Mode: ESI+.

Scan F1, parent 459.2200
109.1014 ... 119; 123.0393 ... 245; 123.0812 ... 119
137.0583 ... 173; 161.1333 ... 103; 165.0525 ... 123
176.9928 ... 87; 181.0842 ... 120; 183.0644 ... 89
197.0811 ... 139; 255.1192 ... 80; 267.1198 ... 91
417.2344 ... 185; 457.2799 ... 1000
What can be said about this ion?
Fragments with one fitting formula: 109.1014 C8H13+. tR 398 s.

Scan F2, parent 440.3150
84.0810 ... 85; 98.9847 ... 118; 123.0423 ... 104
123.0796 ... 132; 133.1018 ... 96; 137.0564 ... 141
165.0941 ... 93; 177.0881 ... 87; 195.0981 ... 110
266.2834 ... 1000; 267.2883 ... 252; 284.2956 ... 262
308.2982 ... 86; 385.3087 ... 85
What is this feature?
Fragments with one fitting formula: 84.0810 C5H10N+. tR 394 s.

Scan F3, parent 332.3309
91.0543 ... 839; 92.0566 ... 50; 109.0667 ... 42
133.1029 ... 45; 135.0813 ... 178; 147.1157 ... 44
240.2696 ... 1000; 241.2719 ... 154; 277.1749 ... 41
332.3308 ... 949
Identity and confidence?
The ion is C23H42N+. A better scan would help confirm this. tR 425 s.

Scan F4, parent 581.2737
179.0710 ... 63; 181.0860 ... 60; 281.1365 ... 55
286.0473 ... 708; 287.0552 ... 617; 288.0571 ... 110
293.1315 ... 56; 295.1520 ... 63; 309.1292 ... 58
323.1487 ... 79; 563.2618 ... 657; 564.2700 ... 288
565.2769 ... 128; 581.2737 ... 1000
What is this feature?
Formula candidates: C31H42NaO9+ 0.38. Losses from the precursor: H2O to 563.2618. tR 434 s.

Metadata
Source: Ceratotherium simum simum
Acquired on: maXis
Preparation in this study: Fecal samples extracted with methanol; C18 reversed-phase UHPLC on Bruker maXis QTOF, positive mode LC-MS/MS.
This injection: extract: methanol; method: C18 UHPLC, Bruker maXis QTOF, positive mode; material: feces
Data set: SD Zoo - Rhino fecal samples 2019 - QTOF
Keywords: rhino, transition, fecal metabolome
